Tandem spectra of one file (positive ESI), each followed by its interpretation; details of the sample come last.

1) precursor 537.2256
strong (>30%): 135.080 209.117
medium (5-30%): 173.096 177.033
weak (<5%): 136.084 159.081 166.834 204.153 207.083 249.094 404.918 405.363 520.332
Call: Likely formula C26H36N2O8S ([M+H]+, ion C26H37N2O8S+). Observed at 3.7 min.
Possible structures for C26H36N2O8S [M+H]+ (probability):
  CC(C)(c1ccc(OCC(O)CO)cc1)c1ccc(OCC(O)CSCC(N)C(=O)NCC(=O)O)cc1 (in silico) 16%
  other 84%
Peak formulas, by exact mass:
  249.094 = C14H17O2S+
  209.117 = C12H17O3+
  173.096 = C12H13O+
  135.080 = C9H11O+

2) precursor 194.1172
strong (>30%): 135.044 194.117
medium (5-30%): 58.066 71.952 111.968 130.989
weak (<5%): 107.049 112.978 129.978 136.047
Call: Likely formula C11H16NO2 ([M]+, ion C11H16NO2+). Observed at 3.6 min.
Possible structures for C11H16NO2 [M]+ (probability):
  (4-carboxyphenyl)methyl-trimethylazanium, C[N+](C)(C)Cc1ccc(C(=O)O)cc1 48%
  (3-carboxyphenyl)methyl-trimethylazanium, C[N+](C)(C)Cc1cccc(C(=O)O)c1 3%
  other 49%
Peak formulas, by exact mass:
  194.117 = C11H16NO2+ precursor
  135.044 = C8H7O2+
  58.066 = C3H8N+

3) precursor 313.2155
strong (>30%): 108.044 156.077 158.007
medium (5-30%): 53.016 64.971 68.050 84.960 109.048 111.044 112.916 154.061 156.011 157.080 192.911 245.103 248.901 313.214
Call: Ion formula C21H29O2+; adduct and structure open. This scan alone may not settle the call. Some main peaks are unassigned, so the spectrum may be mixed. Observed at 3.6 min.

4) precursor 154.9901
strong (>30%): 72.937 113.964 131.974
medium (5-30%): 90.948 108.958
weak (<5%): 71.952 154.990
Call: Reads as inorganic or metal-containing ion. Observed at 3.6 min.

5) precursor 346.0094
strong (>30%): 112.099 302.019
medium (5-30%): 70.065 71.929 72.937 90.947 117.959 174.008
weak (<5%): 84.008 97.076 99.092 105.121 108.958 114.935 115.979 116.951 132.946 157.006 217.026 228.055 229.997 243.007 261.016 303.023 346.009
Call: Reads as iron adduct ion (FeC10H14N2O8+). Observed at 3.6 min.

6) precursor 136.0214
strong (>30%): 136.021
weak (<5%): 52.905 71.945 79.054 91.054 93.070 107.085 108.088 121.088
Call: Best ion formula, uncertain: C7H6NS+. Observed at 3.6 min.

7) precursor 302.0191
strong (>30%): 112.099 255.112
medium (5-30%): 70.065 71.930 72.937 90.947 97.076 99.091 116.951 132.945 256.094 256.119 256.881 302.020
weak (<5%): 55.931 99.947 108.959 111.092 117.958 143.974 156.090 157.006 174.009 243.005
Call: Low-mass fragments fit 99.091 C5H11N2+, 97.076 C5H9N2+, 70.065 C4H8N+. Often a marker: 70.065 (proline immonium); isomers are possible. Formula: undetermined. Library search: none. Observed at 3.6 min.

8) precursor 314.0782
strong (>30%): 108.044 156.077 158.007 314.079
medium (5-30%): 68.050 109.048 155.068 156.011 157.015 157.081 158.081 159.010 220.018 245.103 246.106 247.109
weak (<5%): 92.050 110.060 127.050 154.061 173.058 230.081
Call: Low-mass fragments fit 158.081 C7H12NO3+, 156.077 C6H10N3O2+, 108.044 C6H6NO+, 68.050 C4H6N+. Formula: undetermined. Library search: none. Observed at 3.6 min.

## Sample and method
Organism or sample type: Homo sapiens
Acquired on: Q Exactive
Study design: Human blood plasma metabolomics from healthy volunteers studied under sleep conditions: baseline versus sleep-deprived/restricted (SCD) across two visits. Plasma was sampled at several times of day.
Method: C18 positive mode Q Exactive
Time: Visit1
Material: blood plasma
Clinical group: sleep deprivation
Extract: methanol-water (4:1)
Sampling clock time: 17:20
Project: ONR Primary - Human-Plasma
Tags: GNPS, metabolomics, sleep, humans
Accession: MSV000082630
